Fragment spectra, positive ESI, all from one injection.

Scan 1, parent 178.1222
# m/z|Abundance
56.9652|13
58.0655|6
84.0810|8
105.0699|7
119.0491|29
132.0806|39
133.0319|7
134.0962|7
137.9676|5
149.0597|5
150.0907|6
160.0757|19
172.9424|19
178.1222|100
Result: C11H16NO+; most likely C11H15NO as [M+H]+. No structure assigned. This scan alone may not settle the call. Estimated probability 0.80. Observed at 0.6 min.
Annotated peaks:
178.1222: C11H16NO+ precursor
150.0907: C9H12NO+ (C2H4 lost)
134.0962: C9H12N+ (C2H4O lost)
132.0806: C9H10N+ (C2H6O lost)
119.0491: C8H7O+ (C3H9N lost)
105.0699: C8H9+ (C3H7NO lost)
84.0810: C5H10N+ (C6H6O lost)
58.0655: C3H8N+

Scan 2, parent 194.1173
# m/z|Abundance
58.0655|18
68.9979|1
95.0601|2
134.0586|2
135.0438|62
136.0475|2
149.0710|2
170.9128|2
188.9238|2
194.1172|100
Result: C11H16NO2+; most likely C11H16NO2 as [M]+. No structure assigned. Estimated probability 0.75. Observed at 0.6 min.
Annotated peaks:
194.1172: C11H16NO2+ precursor
135.0438: C8H7O2+ (C3H9N lost)
58.0655: C3H8N+
Structure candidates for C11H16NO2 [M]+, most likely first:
(4-carboxyphenyl)methyl-trimethylazanium, C[N+](C)(C)Cc1ccc(C(=O)O)cc1: 0.29
(3-carboxyphenyl)methyl-trimethylazanium, C[N+](C)(C)Cc1cccc(C(=O)O)c1: 0.03
other: 0.68

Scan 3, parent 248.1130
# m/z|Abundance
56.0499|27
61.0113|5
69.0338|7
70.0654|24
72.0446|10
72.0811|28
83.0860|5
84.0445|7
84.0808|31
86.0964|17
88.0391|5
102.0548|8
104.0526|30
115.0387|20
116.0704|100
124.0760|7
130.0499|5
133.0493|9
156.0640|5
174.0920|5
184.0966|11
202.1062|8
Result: C10H18NO6+; most likely C10H17NO6 as [M+H]+. No structure assigned. Estimated probability 0.82. Observed at 0.6 min.
Annotated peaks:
202.1062: C9H16NO4+ (CH2O2 lost)
184.0966: C9H14NO3+ (CH2O2 + H2O lost)
133.0493: C5H9O4+
130.0499: C5H8NO3+
124.0760: C7H10NO+
116.0704: C5H10NO2+
115.0387: C5H7O3+
102.0548: C4H8NO2+
88.0391: C3H6NO2+
86.0964: C5H12N+
84.0808: C5H10N+
84.0445: C4H6NO+
83.0860: C6H11+
72.0811: C4H10N+
72.0446: C3H6NO+
70.0654: C4H8N+
69.0338: C4H5O+
56.0499: C3H6N+
Structure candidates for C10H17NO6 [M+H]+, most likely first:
O=C(O)C1CCCN1C1OCC(O)C(O)C1O: 0.11
O=C(O)C1CCCN1C1OC(CO)C(O)C1O (in silico): 0.07
O=C(OC1C(CO)OC(O)C1O)C1CCCN1: 0.05
other: 0.77

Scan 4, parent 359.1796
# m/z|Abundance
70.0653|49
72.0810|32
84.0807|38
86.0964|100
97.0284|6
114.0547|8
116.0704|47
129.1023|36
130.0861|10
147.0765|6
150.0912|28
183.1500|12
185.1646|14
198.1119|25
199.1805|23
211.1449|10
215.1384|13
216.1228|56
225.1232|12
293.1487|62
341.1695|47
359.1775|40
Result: Ion formula probably C16H27N2O7+. This scan alone may not settle the call. Estimated probability 0.69. Observed at 0.6 min.
Annotated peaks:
359.1775: C16H27N2O7+ precursor
341.1695: C16H25N2O6+ (H2O lost)
293.1487: C15H21N2O4+ (CH6O3 lost)
225.1232: C11H17N2O3+
216.1228: C10H18NO4+
215.1384: C10H19N2O3+
199.1805: C11H23N2O+
198.1119: C10H16NO3+
185.1646: C10H21N2O+
150.0912: C9H12NO+
147.0765: C5H11N2O3+
130.0861: C6H12NO2+
129.1023: C6H13N2O+
116.0704: C5H10NO2+
114.0547: C5H8NO2+
97.0284: C5H5O2+
86.0964: C5H12N+
84.0807: C5H10N+
72.0810: C4H10N+
70.0653: C4H8N+

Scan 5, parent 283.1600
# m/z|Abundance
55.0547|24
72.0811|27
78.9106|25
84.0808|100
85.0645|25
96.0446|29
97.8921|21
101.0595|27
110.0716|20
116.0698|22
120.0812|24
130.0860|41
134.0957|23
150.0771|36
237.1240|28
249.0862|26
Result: Low-mass fragments fit 120.0812 C8H10N+, 116.0698 C5H10NO2+, 96.0446 C5H6NO+, 84.0808 C5H10N+, 72.0811 C4H10N+, 55.0547 C4H7+. Observed at 0.6 min.

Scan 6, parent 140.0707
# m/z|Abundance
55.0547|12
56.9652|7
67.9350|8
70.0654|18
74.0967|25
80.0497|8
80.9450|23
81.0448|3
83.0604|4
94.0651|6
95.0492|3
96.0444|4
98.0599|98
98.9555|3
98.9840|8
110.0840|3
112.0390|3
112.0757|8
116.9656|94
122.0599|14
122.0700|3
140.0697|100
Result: The ion is C7H10NO2+. Observed at 0.6 min.

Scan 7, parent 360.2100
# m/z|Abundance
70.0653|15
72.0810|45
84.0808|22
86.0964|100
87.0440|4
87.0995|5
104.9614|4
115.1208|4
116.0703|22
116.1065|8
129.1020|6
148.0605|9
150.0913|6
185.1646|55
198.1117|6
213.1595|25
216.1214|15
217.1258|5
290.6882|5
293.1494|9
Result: Tentatively Leu-Val-Glu, CC(C)CC(N)C(=O)NC(C(=O)NC(CCC(=O)O)C(=O)O)C(C)C or a related isomer (C16H29N3O6, [M+H]+). Estimated probability 0.51. Observed at 0.6 min.
Annotated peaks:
293.1494: C15H21N2O4+ (CH9NO2 lost)
213.1595: C11H21N2O2+
198.1117: C10H16NO3+
185.1646: C10H21N2O+
150.0913: C9H12NO+
148.0605: C5H10NO4+
129.1020: C6H13N2O+
116.1065: C6H14NO+
116.0703: C5H10NO2+
87.0440: C4H7O2+
86.0964: C5H12N+
84.0808: C5H10N+
72.0810: C4H10N+
70.0653: C4H8N+
Structure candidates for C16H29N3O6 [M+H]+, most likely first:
Val-Ile-Glu, CCC(C)C(NC(=O)C(N)C(C)C)C(=O)NC(CCC(=O)O)C(=O)O: 0.06
Leu-Val-Glu, CC(C)CC(N)C(=O)NC(C(=O)NC(CCC(=O)O)C(=O)O)C(C)C: 0.04
Ile-Val-Glu, CCC(C)C(N)C(=O)NC(C(=O)NC(CCC(=O)O)C(=O)O)C(C)C: 0.04
other: 0.86

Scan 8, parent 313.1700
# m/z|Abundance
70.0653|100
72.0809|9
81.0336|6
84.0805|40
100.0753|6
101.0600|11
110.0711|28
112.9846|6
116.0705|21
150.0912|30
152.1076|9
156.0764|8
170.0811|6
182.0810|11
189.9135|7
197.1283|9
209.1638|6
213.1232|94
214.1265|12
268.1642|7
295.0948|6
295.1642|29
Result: Low-mass fragments fit 156.0764 C6H10N3O2+, 150.0912 C9H12NO+, 116.0705 C5H10NO2+, 110.0711 C5H8N3+, 101.0600 C5H9O2+, 84.0805 C5H10N+, 81.0336 C5H5O+, 72.0809 C4H10N+, 70.0653 C4H8N+. Observed at 0.6 min.

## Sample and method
Source: Mus musculus
MS platform: Q Exactive
Run details: treatment: BBS (control); strain: C57BL/6N; sleep: ad libitum; extract: methanol-water (1:1); time: surgery; latitude and longitude as deposited: 42.06 N, 87.67 W; method: C18 reverse phase, positive mode, Q Exactive; material: stool
Project: ONR Primary - Stool
Keywords: sleep, GNPS, ONR, Stool, Metabolomics
MassIVE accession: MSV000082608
